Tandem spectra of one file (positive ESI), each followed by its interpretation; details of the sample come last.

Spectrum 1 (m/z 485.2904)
intense (> 40 %): m/z 133.1014 [C10H13+]
moderate (10–40 %): m/z 88.1126,91.0548 [C7H7+ benzyl/tropylium]
faint (≤ 10 %): m/z 57.0707,59.0613,71.0862,79.0547,81.0704,85.0653,85.1017,91.9305,101.0602,105.0706,111.0807,127.0755,129.0549,134.1046,147.0806,149.0965 [C10H13O+],153.0911,171.1018,189.1131
ID: Likely CCCc1ccc(C2OC(C(O)CO)C3OC(c4ccc(CCC)cc4)OC(CCC)C3O2)cc1 (C29H40O6, [M+H]+). Elutes at 3.7 min.
Structure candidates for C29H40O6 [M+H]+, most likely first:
  0.74 CCCc1ccc(C2OC(C(O)CO)C3OC(c4ccc(CCC)cc4)OC(CCC)C3O2)cc1
  0.26 something else

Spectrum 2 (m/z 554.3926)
intense (> 40 %): m/z 104.1075 [C5H14NO+],184.0736,496.3406 [C24H51NO7P+ (loss of C2H6N2)]
moderate (10–40 %): m/z 86.0971 [C5H12N+],497.3439
faint (≤ 10 %): m/z 59.0613,60.0816 [C3H10N+],105.1108,125.0001 [C2H6O4P+],185.0776,258.1101,313.2747,478.3304 [C24H49NO6P+ (loss of C2H8N2O)],479.3305
ID: C26H57N3O7P+; most likely C26H53N2O7P as [M+NH4]+. No structure assigned. Elutes at 3.8 min.

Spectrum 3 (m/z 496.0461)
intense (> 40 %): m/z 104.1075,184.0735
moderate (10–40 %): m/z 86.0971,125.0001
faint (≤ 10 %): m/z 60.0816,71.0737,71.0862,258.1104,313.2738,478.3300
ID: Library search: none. Formula: undetermined. Low-mass fragments fit 104.1075 C5H14NO+, 86.0971 C5H12N+, 60.0816 C3H10N+. Elutes at 3.8 min.

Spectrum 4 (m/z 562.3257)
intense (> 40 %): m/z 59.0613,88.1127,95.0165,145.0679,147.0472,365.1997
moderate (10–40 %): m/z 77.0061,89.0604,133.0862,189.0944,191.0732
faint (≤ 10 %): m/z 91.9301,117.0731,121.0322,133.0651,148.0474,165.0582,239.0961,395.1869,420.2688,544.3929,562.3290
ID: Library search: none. Formula: undetermined. Low-mass fragments fit 89.0604 C4H9O2+, 88.1127 C5H14N+, 59.0613 C2H7N2+. Elutes at 3.7 min.

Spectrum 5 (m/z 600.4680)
intense (> 40 %): m/z 59.0613,89.0604 [C4H9O2+],133.0862 [C6H13O3+]
moderate (10–40 %): m/z 85.1016 [C6H13+],88.1126,91.9299,102.1282,415.2525,583.4417 [C30H63O10+ (loss of NH3)],600.4677 [C30H66NO10+ (precursor)]
faint (≤ 10 %): m/z 57.0705 [C4H9+],71.0862 [C5H11+],73.0292 [C3H5O2+],87.0445 [C4H7O2+],104.1074,116.0824,116.1435,121.9733,139.1223,162.0775 [C6H12NO4+],494.6719,560.2764
ID: Tentative composition C30H66NO10+. Likely class: Organooxygen compounds. Elutes at 3.8 min.

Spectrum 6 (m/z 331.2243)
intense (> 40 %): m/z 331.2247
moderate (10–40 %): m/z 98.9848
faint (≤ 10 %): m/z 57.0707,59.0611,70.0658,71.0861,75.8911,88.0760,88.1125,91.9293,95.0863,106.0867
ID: Tentative composition C16H31N2O5+. The call may need more than this one scan. Elutes at 3.7 min.

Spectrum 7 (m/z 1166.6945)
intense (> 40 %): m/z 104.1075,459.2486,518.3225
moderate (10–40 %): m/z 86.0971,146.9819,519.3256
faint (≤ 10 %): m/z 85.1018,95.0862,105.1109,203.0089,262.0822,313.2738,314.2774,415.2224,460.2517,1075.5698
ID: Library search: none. Formula: undetermined. Low-mass fragments fit 104.1075 C5H14NO+, 86.0971 C5H12N+. Elutes at 3.8 min.

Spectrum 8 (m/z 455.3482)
intense (> 40 %): m/z 59.0612 [C2H7N2+]
moderate (10–40 %): m/z 102.1283 [C6H16N+],313.2743 [C19H37O3+]
faint (≤ 10 %): m/z 57.0706 [C4H9+],60.0646,71.0863 [C5H11+],83.0860,85.1016,88.1125 [C5H14N+],89.0602,91.9319,95.0859,103.1316,105.0703,111.0443 [C6H7O2+],129.0545,147.0653,147.0807,301.2148,314.2768,413.2662,414.2702
ID: Tentative composition C25H47N2O5+. This ion alone may not settle the call. Elutes at 3.8 min.

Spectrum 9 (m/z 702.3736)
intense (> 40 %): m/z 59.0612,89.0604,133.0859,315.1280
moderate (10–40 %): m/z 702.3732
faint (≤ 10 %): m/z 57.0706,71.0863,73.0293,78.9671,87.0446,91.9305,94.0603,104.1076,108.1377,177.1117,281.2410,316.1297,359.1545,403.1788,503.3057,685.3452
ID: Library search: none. Tentative formulas, best first: C40H52N3O8+, score 0.15. Low-mass fragments fit 104.1076 C5H14NO+, 89.0604 C4H9O2+, 87.0446 C4H7O2+, 59.0612 C2H7N2+, 57.0706 C4H9+. Elutes at 3.8 min.

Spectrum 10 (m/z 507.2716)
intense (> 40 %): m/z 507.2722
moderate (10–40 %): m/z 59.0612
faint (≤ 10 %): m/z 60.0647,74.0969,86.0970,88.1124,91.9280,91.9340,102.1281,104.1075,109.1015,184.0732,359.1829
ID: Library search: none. Formula: undetermined. Low-mass fragments fit 104.1075 C5H14NO+, 102.1281 C6H16N+, 88.1124 C5H14N+, 86.0970 C5H12N+, 59.0612 C2H7N2+. Elutes at 3.7 min.

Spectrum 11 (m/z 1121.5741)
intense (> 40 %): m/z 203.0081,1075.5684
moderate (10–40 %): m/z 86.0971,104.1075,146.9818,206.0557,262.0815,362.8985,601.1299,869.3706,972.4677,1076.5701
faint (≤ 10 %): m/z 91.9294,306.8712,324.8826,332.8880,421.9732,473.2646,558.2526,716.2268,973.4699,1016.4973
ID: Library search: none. Formula: undetermined. Low-mass fragments fit 104.1075 C5H14NO+, 86.0971 C5H12N+. Elutes at 3.8 min.

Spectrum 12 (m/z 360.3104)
intense (> 40 %): m/z 67.0551 [C5H7+],69.0707 [C5H9+],81.0707 [C6H9+],95.0860 [C7H11+],279.2320 [C18H31O2+ (loss of C2H11NO2)],311.2581 [C19H35O3+ (loss of CH7NO)]
moderate (10–40 %): m/z 59.0612,83.0861 [C6H11+],88.1126,91.9306,109.1014 [C8H13+],123.1170 [C9H15+],301.1415
faint (≤ 10 %): m/z 57.0707 [C4H9+],71.0860 [C5H11+],79.0548 [C6H7+],93.0705 [C7H9+],97.1020 [C7H13+],107.0856 [C8H11+],137.1324 [C10H17+],261.2203,312.2612
ID: Tentative composition C20H42NO4+. Elutes at 3.8 min.

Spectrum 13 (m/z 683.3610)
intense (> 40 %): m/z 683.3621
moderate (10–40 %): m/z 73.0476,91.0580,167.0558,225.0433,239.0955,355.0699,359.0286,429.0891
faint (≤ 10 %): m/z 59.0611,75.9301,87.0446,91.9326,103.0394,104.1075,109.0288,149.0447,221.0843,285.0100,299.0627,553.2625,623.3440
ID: Reads as siloxane background ion. Elutes at 3.8 min.

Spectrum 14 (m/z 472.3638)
intense (> 40 %): m/z 59.0612,71.0862 [C5H11+],88.1127,89.0603,121.0652 [C8H9O+],165.0910 [C10H13O2+],315.1805 [C16H27O6+],455.3371 [C26H47O6+ (loss of NH3)]
moderate (10–40 %): m/z 57.0706 [C4H9+],85.1018 [C6H13+],91.9321,133.0862,209.1176 [C12H17O3+],261.2216,305.2460,316.1830,456.3396
faint (≤ 10 %): m/z 91.0549 [C7H7+],93.0702 [C7H9+],102.1283,147.0806 [C10H11O+],472.3613 [C26H50NO6+ (precursor)]
ID: Tentative composition C26H50NO6+. Elutes at 3.7 min.

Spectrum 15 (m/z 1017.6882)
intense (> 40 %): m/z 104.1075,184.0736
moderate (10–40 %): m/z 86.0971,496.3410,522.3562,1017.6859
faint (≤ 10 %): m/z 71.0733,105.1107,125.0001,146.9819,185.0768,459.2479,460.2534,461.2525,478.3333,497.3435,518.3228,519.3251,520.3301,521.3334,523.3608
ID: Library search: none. Formula: undetermined. Low-mass fragments fit 104.1075 C5H14NO+, 86.0971 C5H12N+. Elutes at 3.8 min.

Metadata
MS platform: Q-Exactive
Preparation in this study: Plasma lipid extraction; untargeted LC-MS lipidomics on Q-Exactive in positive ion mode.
Sample metadata: run type: pooled QC
Title: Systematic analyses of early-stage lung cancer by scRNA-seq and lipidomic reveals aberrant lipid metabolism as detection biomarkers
